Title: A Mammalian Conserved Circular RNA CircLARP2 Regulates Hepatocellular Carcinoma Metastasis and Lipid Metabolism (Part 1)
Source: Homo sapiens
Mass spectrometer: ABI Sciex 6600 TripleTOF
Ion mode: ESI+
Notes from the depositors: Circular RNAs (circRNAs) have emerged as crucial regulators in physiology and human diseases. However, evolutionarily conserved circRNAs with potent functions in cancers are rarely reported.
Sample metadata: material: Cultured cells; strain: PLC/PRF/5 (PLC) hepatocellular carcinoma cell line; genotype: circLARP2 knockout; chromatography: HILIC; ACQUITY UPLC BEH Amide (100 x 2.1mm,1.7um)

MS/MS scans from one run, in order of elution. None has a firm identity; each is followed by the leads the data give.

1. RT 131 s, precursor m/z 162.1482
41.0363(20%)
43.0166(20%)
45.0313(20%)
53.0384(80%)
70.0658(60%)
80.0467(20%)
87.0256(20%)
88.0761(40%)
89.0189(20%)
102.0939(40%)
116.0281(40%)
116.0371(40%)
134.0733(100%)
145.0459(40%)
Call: Tentative composition C8H20NO2+. Much of the strong signal is not assigned to this ion. The spectrum may be mixed.

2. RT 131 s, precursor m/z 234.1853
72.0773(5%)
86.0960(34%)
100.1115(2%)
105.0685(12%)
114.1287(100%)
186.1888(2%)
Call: Candidate ion formulas, none certain: C15H24NO+ 0.90. If right, neutral C15H23NO, [M+H]+. Assuming C15H24NO+: assigned ions: 114.1287 C7H16N+, 105.0685 C8H9+, 86.0960 C5H12N+.

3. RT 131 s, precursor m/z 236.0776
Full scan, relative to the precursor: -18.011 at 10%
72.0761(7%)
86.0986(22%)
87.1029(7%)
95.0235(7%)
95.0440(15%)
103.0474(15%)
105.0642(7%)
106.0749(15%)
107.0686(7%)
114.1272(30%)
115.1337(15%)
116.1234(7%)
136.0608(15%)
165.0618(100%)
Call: Small ions: 95.0235 C4H3N2O+.

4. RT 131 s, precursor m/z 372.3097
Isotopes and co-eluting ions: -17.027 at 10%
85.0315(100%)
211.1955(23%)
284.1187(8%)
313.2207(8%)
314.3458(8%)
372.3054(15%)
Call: Tentative composition C21H42NO4+. Much of the strong signal is not assigned to this ion.

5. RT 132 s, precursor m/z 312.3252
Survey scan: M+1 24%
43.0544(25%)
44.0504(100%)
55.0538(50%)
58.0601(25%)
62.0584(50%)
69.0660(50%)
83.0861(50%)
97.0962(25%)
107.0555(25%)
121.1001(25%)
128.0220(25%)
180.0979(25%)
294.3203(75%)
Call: Tentative composition C20H42NO+.

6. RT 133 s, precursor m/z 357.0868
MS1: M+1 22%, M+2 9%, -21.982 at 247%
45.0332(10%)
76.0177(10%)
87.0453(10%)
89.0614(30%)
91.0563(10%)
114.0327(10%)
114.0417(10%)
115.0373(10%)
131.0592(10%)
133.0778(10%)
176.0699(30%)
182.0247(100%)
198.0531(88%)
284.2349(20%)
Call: [M+Na]+ of C16H18N2O4S; a weak lead is Penicillin G, CC1(C)SC2C(NC(=O)Cc3ccccc3)C(=O)N2C1C(=O)O or something close to it.
Peaks: 45.0332: C2H5O+ | 91.0563: C4H11S+ | 115.0373: C3H8NaO3+ | 131.0592: C8H7N2+ | 176.0699: C10H10NO2+
Ranked candidates for C16H18N2O4S [M+Na]+: 0.56 Penicillin G, CC1(C)SC2C(NC(=O)Cc3ccccc3)C(=O)N2C1C(=O)O | 0.04 Cc1ccc(C(=O)NC2C(=O)N3C2SC(C)(C)C3C(=O)O)cc1 | 0.40 none of these

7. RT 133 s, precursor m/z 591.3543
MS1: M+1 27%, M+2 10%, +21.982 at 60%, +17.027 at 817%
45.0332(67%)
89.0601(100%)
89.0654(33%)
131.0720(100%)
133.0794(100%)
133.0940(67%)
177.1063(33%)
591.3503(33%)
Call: Tentative composition C26H55O14+. This scan alone may not settle the call.

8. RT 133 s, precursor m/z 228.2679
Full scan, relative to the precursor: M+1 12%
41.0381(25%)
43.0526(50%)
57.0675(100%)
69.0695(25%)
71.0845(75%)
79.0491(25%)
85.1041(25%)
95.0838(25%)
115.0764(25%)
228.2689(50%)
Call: Tentative composition C15H34N+. The call may need more than this one scan. Much of the strong signal is not assigned to this ion.

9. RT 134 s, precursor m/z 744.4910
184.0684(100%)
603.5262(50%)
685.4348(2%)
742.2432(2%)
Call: Tentative composition C41H72NNaO7P+. Another ion of the same compound would help confirm this.

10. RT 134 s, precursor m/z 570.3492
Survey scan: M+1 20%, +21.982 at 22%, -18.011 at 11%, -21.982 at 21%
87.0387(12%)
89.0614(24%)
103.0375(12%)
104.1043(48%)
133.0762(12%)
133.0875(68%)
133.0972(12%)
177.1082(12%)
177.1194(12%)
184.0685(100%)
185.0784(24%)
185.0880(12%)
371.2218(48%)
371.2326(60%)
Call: Tentative composition C30H53NO7P+. This scan alone may not settle the call.

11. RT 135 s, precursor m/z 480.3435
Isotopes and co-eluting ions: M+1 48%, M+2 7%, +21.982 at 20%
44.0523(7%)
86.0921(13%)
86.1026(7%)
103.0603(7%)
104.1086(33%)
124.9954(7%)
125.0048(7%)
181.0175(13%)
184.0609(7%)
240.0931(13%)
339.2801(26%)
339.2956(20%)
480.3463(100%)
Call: Tentative composition C24H51NO6P+.

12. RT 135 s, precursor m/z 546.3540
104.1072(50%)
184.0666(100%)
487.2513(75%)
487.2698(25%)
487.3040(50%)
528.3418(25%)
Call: Precursor loses H2O to 528.3418. Small ions: 104.1072 C5H14NO+. Possible markers: 104.1072 (choline).

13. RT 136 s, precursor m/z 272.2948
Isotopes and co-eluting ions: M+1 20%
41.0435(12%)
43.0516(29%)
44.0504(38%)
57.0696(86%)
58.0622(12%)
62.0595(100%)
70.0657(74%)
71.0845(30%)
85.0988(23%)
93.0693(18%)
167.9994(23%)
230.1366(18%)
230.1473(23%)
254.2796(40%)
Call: Candidate ion formulas, none certain: C17H38NO+ 0.54. Assuming C17H38NO+: fragments: 71.0845 C5H11+, 70.0657 C4H8N+, 62.0595 C2H8NO+, 57.0696 C4H9+, 44.0504 C2H6N+.

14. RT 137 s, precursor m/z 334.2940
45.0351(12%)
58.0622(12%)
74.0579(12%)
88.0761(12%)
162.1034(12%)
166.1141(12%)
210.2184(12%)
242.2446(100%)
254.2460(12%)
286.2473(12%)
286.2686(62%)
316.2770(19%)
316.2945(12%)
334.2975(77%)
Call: Small ions: 88.0761 C4H10NO+.

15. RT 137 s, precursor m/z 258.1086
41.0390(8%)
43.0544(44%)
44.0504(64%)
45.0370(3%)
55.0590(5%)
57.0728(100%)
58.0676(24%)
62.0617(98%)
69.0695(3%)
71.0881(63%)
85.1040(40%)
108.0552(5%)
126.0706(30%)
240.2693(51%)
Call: Small ions: 44.0504 C2H6N+, 43.0544 C3H7+, 41.0390 C3H5+. The spectrum may be mixed.

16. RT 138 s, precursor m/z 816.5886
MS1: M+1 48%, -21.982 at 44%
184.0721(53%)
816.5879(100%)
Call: Tentative composition C46H84NNaO7P+. Class: Glycerophospholipids.

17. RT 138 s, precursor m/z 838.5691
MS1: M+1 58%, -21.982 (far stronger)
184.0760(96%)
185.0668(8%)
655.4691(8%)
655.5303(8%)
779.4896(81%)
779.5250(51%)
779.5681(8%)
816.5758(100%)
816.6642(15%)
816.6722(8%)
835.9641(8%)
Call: Tentative composition C45H86KNO8P+. Another ion of the same compound would help confirm this.

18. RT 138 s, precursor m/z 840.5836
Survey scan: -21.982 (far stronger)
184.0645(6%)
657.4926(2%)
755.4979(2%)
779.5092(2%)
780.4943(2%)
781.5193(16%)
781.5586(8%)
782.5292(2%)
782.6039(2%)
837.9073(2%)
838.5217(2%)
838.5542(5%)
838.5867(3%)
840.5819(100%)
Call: Composition C48H84NNaO7P+; not identified further. Another ion of the same compound would help confirm this.

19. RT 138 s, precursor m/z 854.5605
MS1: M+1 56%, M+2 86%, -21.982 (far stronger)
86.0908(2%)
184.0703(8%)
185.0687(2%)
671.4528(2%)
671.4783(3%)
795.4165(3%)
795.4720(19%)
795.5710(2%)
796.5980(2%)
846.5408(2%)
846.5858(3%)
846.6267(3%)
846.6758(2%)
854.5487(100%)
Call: Tentative composition C48H82NNaO8P+. Another ion of the same compound would help confirm this.

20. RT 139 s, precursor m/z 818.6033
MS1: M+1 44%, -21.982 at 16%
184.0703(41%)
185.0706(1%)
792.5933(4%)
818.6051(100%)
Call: Tentative composition C48H85NO7P+. The call may need more than this one scan.

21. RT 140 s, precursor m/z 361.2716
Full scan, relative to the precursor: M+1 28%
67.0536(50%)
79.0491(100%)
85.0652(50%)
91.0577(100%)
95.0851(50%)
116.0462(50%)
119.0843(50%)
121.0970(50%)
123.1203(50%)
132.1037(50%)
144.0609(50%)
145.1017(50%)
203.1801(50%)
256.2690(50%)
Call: Tentative composition C23H37O3+. This scan alone may not settle the call. Much of the strong signal is not assigned to this ion.

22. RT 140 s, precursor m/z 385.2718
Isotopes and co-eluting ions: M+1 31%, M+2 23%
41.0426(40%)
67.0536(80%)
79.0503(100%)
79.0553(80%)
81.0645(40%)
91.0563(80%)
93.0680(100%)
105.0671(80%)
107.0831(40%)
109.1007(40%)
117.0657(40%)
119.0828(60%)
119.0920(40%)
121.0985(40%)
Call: Tentative composition C25H37O3+. Much of the strong signal is not assigned to this ion.

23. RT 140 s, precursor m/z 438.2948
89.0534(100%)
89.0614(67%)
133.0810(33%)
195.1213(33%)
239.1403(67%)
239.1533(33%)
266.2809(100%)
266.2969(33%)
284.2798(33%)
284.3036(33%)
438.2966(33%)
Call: Tentative composition C21H45NO6P+. This scan alone may not settle the call.

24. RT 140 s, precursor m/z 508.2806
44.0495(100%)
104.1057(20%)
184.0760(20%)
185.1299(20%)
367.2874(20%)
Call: Small ions: 104.1057 C5H14NO+, 44.0495 C2H6N+. Possible markers: 104.1057 (choline).

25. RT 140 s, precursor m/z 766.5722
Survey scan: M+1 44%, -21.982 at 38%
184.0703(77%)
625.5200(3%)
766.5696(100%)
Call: Composition C44H81NO7P+; not identified further. This scan alone may not settle the call.

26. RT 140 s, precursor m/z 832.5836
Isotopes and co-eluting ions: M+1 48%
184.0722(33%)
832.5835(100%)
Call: C48H83NO8P+; most likely C48H82NO8P as [M+H]+. No structure assigned. Class: Glycerophospholipids.
Peaks: 184.0722: C5H15NO4P+ | 832.5835: C48H83NO8P+ (precursor)

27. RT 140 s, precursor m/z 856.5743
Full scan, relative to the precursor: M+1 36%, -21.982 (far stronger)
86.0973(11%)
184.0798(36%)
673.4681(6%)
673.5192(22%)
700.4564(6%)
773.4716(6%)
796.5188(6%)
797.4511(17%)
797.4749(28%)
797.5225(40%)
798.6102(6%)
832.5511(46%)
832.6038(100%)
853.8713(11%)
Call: Tentative composition C48H84NNaO8P+. Another ion of the same compound would help confirm this.

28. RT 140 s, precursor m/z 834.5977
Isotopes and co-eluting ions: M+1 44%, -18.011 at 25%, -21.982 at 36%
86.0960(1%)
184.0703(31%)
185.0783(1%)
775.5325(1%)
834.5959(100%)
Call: Tentative composition C48H83NO8P+. What was isolated is the M+2 isotope of that ion.

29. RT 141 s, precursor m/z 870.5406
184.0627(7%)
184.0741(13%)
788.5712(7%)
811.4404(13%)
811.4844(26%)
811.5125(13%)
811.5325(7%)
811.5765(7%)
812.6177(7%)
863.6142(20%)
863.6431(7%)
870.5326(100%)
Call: Tentative composition C48H82KNO8P+. Another ion of the same compound would help confirm this.
